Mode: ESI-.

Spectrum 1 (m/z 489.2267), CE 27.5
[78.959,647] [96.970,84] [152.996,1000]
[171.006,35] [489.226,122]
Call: Candidate ion formulas, none certain: C23H38O9P-, score 0.51. If right, neutral C23H39O9P, [M-H]-. Assuming C23H38O9P-: main product ions: 152.996 C3H6O5P-, 96.970 H2O4P-, 78.959 O3P-. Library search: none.

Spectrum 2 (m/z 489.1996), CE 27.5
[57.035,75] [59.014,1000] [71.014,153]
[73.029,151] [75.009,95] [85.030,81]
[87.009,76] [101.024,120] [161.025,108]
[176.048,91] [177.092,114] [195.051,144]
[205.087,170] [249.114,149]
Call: Likely formula C22H34O12 ([M-H]-, ion C22H33O12-).
Assigned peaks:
- 249.114 C14H17O4-
- 205.087 C12H13O3-
- 195.051 C6H11O7-
- 177.092 C11H13O2-
- 161.025 C9H5O3-
- 101.024 C4H5O3-
- 87.009 C3H3O3-
- 85.030 C4H5O2-
- 75.009 C2H3O3-
- 73.029 C3H5O2-
- 71.014 C3H3O2-
- 59.014 C2H3O2-
- 57.035 C3H5O-

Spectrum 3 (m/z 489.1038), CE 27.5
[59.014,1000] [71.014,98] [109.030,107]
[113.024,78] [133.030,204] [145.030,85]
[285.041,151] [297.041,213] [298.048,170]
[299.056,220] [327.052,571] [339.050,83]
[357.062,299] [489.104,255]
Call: [M-H]- of C23H22O12; a weak lead is CC(=O)OCC1OC(c2c(O)cc(O)c3c(=O)cc(-c4ccc(O)c(O)c4)oc23)C(O)C(O)C1O or something close to it. Class: Flavonoids.
Assigned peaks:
- 489.104 C23H21O12- precursor
- 357.062 C18H13O8-
- 339.050 C18H11O7-
- 327.052 C17H11O7-
- 299.056 C16H11O6-
- 298.048 C16H10O6-•
- 297.041 C16H9O6-
- 285.041 C15H9O6-
- 145.030 C9H5O2-
- 133.030 C8H5O2-
- 113.024 C5H5O3-
- 109.030 C6H5O2-
- 71.014 C3H3O2-
- 59.014 C2H3O2-
Candidates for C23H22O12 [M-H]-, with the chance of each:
- 15% CC(=O)OCC1OC(c2c(O)cc(O)c3c(=O)cc(-c4ccc(O)c(O)c4)oc23)C(O)C(O)C1O
- 85% something else

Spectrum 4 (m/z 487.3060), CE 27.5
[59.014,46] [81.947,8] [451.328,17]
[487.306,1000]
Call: Likely formula C29H44O6 ([M-H]-, ion C29H43O6-).
Assigned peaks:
- 487.306 C29H43O6- precursor
- 59.014 C2H3O2-

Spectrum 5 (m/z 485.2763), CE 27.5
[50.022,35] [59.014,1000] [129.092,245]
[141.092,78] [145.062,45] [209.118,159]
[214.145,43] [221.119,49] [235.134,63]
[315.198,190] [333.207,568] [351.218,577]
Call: By mass alone: 141.092 C8H13O2-, 129.092 C7H13O2-, 59.014 C2H3O2-. Candidate ion formulas, none certain: C26H37N4O5-, score 0.12. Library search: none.

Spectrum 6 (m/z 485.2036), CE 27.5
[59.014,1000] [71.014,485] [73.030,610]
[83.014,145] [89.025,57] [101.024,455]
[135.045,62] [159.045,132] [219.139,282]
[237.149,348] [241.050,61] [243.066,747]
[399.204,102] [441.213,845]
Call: Ion formula probably C23H33O11-.
Assigned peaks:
- 441.213 C22H33O9- (CO2 lost)
- 243.066 C14H11O4-
- 241.050 C14H9O4-
- 237.149 C14H21O3-
- 219.139 C14H19O2-
- 159.045 C10H7O2-
- 135.045 C8H7O2-
- 101.024 C4H5O3-
- 89.025 C3H5O3-
- 83.014 C4H3O2-
- 73.030 C3H5O2-
- 71.014 C3H3O2-
- 59.014 C2H3O2-

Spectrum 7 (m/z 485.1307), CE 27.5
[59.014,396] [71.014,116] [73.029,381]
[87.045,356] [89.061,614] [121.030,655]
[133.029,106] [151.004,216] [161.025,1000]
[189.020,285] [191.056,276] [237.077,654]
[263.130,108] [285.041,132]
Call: Ion formula probably C21H25O13-.
Assigned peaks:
- 263.130 C15H19O4-
- 237.077 C12H13O5-
- 191.056 C7H11O6-
- 161.025 C9H5O3-
- 133.029 C8H5O2-
- 121.030 C7H5O2-
- 89.061 C4H9O2-
- 87.045 C4H7O2-
- 73.029 C3H5O2-
- 71.014 C3H3O2-
- 59.014 C2H3O2-

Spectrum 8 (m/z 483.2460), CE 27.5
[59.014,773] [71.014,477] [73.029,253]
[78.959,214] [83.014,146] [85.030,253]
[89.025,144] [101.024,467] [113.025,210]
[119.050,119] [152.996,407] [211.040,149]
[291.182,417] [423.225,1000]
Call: Likely formula C19H36O10 ([M+CH3COO]-, ion C21H39O12-). Class: Fatty Acyls.
Assigned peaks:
- 291.182 C14H27O6-
- 211.040 C13H7O3-
- 119.050 C8H7O-
- 113.025 C5H5O3-
- 101.024 C4H5O3-
- 89.025 C3H5O3-
- 85.030 C4H5O2-
- 83.014 C4H3O2-
- 73.029 C3H5O2-
- 71.014 C3H3O2-
- 59.014 C2H3O2-
Candidates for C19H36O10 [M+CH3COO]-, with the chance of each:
- 10% CCCCCCCCOC1OC(COC2OCC(O)C(O)C2O)C(O)C(O)C1O
- 90% something else

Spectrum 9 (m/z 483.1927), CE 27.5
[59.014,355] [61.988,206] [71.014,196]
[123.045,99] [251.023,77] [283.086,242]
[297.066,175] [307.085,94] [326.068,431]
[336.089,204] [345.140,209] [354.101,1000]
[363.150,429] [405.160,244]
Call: By mass alone: 123.045 C7H7O2-, 71.014 C3H3O2-, 59.014 C2H3O2-. No formula scored well. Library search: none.

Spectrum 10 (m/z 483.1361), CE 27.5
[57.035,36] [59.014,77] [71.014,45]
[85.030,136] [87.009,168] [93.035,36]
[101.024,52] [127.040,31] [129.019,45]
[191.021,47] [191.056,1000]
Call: Ion formula probably C18H27O15-.
Assigned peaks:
- 191.056 C7H11O6-
- 191.021 C6H7O7-
- 129.019 C5H5O4-
- 101.024 C4H5O3-
- 87.009 C3H3O3-
- 85.030 C4H5O2-
- 71.014 C3H3O2-
- 59.014 C2H3O2-

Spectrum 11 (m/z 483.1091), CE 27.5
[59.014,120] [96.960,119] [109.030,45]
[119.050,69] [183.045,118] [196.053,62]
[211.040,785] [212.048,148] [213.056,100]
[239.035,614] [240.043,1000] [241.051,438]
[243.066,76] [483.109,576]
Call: Ion formula probably C28H19O8-.
Assigned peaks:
- 483.109 C28H19O8- precursor
- 243.066 C14H11O4-
- 241.051 C14H9O4-
- 240.043 C14H8O4-•
- 213.056 C13H9O3-
- 212.048 C13H8O3-•
- 211.040 C13H7O3-
- 183.045 C12H7O2-
- 119.050 C8H7O-
- 109.030 C6H5O2-
- 59.014 C2H3O2-

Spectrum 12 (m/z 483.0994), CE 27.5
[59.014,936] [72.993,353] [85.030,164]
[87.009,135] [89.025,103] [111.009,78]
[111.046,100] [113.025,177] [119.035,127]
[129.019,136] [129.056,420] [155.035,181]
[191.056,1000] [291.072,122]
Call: Candidate ion formulas, none certain: C17H23O16-, score 0.85; C18H27O11S2-, score 0.09. Assuming C17H23O16-: main product ions: 291.072 C11H15O9-, 191.056 C7H11O6-, 155.035 C7H7O4-, 129.056 C6H9O3-, 129.019 C5H5O4-, 119.035 C4H7O4-, 113.025 C5H5O3-, 111.046 C6H7O2-, 111.009 C5H3O3-, 89.025 C3H5O3-, 87.009 C3H3O3-, 85.030 C4H5O2-, 72.993 C2HO3-, 59.014 C2H3O2-. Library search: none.

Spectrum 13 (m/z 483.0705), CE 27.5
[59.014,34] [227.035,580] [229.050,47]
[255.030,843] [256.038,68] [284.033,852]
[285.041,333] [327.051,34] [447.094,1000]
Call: [M+Cl]- of C21H20O11; a weak lead is Kaempferol-3-O-glucoside, O=c1c(OC2OC(CO)C(O)C(O)C2O)c(-c2ccc(O)cc2)oc2cc(O)cc(O)c12 or something close to it. Class: Flavonoids.
Assigned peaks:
- 447.094 C21H19O11- (HCl lost)
- 285.041 C15H9O6-
- 284.033 C15H8O6-•
- 227.035 C13H7O4-
Candidates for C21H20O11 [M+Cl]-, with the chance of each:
- 52% Kaempferol-3-O-glucoside, O=c1c(OC2OC(CO)C(O)C(O)C2O)c(-c2ccc(O)cc2)oc2cc(O)cc(O)c12
- 6% O=c1c(OCC2OC(O)C(O)C(O)C2O)c(-c2ccc(O)cc2)oc2cc(O)cc(O)c12
- 5% O=c1c(OC2(O)COC(CO)C(O)C2O)c(-c2ccc(O)cc2)oc2cc(O)cc(O)c12
- 4% O=c1c(OC2C(O)OC(CO)C(O)C2O)c(-c2ccc(O)cc2)oc2cc(O)cc(O)c12
- 3% kaempferol 3-O-glucofuranoside, O=c1c(OC2OC(C(O)CO)C(O)C2O)c(-c2ccc(O)cc2)oc2cc(O)cc(O)c12
- 30% something else

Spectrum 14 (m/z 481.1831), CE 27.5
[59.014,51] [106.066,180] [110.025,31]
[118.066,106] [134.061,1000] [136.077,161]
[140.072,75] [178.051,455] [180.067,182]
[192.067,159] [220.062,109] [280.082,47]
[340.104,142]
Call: Candidate ion formulas, none certain: C22H29N2O10-, score 0.64. If right, neutral C22H30N2O10, [M-H]-. Assuming C22H29N2O10-: fragment formulas: 340.104 C15H18NO8-, 220.062 C11H10NO4-, 192.067 C10H10NO3-, 180.067 C9H10NO3-, 178.051 C9H8NO3-, 140.072 C7H10NO2-, 136.077 C8H10NO-, 134.061 C8H8NO-, 118.066 C8H8N-, 106.066 C7H8N-, 59.014 C2H3O2-. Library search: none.

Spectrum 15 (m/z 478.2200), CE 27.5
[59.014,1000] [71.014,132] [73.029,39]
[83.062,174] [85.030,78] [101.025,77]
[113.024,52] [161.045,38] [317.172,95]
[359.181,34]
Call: Ion formula probably C23H32N3O8-.
Assigned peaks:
- 317.172 C14H25N2O6-
- 113.024 C5H5O3-
- 101.025 C4H5O3-
- 85.030 C4H5O2-
- 83.062 C4H7N2-
- 71.014 C3H3O2-
- 59.014 C2H3O2-

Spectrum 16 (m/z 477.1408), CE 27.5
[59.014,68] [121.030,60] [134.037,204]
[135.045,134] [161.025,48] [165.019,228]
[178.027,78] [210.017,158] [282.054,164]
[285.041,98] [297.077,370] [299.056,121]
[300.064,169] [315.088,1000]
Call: [M-H]- of C23H26O11; a weak lead is COc1cc(O)c2c(c1)OC(c1ccc(OC3OC(CO)C(O)C(O)C3O)c(OC)c1)CC2=O or something close to it. Class: Flavonoids.
Assigned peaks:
- 315.088 C17H15O6-
- 300.064 C16H12O6-•
- 299.056 C16H11O6-
- 297.077 C17H13O5-
- 285.041 C15H9O6-
- 282.054 C16H10O5-•
- 210.017 C9H6O6-•
- 165.019 C8H5O4-
- 161.025 C9H5O3-
- 135.045 C8H7O2-
- 134.037 C8H6O2-•
- 121.030 C7H5O2-
- 59.014 C2H3O2-

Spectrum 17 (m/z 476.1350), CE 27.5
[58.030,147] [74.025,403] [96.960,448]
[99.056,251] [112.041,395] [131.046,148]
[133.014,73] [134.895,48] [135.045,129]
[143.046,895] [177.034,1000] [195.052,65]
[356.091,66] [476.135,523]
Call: By mass alone: 143.046 C5H7N2O3-, 112.041 C5H6NO2-, 99.056 C4H7N2O-, 74.025 C2H4NO2-, 58.030 C2H4NO-. Candidate ion formulas, none certain: C19H22N7O6S-, score 0.11. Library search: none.

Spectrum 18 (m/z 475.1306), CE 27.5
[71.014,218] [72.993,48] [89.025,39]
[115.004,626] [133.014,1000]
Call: Ion formula probably C16H27O16-.
Assigned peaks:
- 133.014 C4H5O5-
- 115.004 C4H3O4-
- 72.993 C2HO3-
- 71.014 C3H3O2-

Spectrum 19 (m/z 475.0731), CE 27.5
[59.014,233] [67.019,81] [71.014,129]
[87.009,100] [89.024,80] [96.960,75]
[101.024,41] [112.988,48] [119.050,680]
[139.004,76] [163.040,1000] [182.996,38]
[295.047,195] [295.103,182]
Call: By mass alone: 89.024 C3H5O3-, 87.009 C3H3O3-, 71.014 C3H3O2-, 67.019 C4H3O-, 59.014 C2H3O2-. No formula scored well. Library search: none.

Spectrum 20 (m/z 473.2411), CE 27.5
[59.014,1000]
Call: Ion formula probably C23H37O10-.
Assigned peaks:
- 59.014 C2H3O2-

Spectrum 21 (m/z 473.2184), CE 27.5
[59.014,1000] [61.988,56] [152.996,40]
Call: Ion formula probably C26H33O8-.
Assigned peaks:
- 59.014 C2H3O2-

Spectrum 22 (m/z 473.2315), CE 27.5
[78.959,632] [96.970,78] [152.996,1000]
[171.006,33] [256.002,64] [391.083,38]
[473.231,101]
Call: Tentatively the lipid LPA 20:4;O (C23H39O8P, [M-H]-).
Assigned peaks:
- 473.231 C23H38O8P- precursor
- 152.996 C3H6O5P-
- 96.970 H2O4P-
- 78.959 O3P-

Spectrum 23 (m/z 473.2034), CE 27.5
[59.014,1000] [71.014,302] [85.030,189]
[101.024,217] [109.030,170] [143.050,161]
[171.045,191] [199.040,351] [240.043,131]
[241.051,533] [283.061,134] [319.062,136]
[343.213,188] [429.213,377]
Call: Ion formula probably C22H33O11-.
Assigned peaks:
- 429.213 C21H33O9- (CO2 lost)
- 343.213 C18H31O6-
- 241.051 C14H9O4-
- 240.043 C14H8O4-•
- 199.040 C12H7O3-
- 171.045 C11H7O2-
- 143.050 C10H7O-
- 109.030 C6H5O2-
- 101.024 C4H5O3-
- 85.030 C4H5O2-
- 71.014 C3H3O2-
- 59.014 C2H3O2-
Candidates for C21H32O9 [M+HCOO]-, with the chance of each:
- 13% Sphaeranthanolide, CC1=C2C3OC(=O)C(C)C3(O)CCC2(C)CCC1OC1OC(CO)C(O)C(O)C1O
- 87% something else

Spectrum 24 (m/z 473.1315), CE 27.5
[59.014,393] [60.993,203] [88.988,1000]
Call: By mass alone: 59.014 C2H3O2-. Candidate ion formulas, none certain: C20H25O13-, score 0.43; C21H21N4O9-, score 0.37. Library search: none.

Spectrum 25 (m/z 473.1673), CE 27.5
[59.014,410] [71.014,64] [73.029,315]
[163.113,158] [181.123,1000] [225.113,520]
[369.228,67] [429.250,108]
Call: Candidate ion formulas, none certain: C21H29O12-, score 0.73; C22H25N4O8-, score 0.14. Assuming C21H29O12-: fragments: 225.113 C12H17O4-, 181.123 C11H17O2-, 163.113 C11H15O-, 73.029 C3H5O2-, 71.014 C3H3O2-, 59.014 C2H3O2-. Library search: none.

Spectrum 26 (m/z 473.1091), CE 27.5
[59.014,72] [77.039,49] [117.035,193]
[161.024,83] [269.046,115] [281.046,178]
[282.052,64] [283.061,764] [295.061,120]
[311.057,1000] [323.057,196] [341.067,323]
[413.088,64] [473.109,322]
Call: Likely Vitexin 2''-acetate, CC(=O)OC1C(c2c(O)cc(O)c3c(=O)cc(-c4ccc(O)cc4)oc23)OC(CO)C(O)C1O or a close isomer (C23H22O11, [M-H]-). Class: Flavonoids.
Assigned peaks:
- 473.109 C23H21O11- precursor
- 413.088 C21H17O9- (C2H4O2 lost)
- 341.067 C18H13O7-
- 323.057 C18H11O6-
- 311.057 C17H11O6-
- 295.061 C17H11O5-
- 283.061 C16H11O5-
- 281.046 C16H9O5-
- 269.046 C15H9O5-
- 161.024 C9H5O3-
- 117.035 C8H5O-
- 77.039 C6H5-
- 59.014 C2H3O2-

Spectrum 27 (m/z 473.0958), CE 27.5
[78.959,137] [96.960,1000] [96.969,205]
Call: Likely inorganic or metal-containing ion.

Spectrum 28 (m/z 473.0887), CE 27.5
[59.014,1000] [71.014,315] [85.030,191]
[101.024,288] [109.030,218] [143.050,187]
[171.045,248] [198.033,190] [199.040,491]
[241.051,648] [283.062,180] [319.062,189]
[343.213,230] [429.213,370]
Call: By mass alone: 109.030 C6H5O2-, 101.024 C4H5O3-, 85.030 C4H5O2-, 71.014 C3H3O2-, 59.014 C2H3O2-. Candidate ion formulas, none certain: C26H17O9-, score 0.39. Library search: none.

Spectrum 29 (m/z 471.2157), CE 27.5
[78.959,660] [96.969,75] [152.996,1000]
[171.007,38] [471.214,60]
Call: Tentatively the lipid PA 20:4 (C23H37O8P, [M-H]-).
Assigned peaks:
- 471.214 C23H36O8P- precursor
- 152.996 C3H6O5P-
- 96.969 H2O4P-
- 78.959 O3P-

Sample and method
Source given for the study: Alsophila spinulosa
Mass spectrometer: Q Exactive
Data set: Reference metabolome of Alsophila spinulosa, several tissues, redundant spectra removed
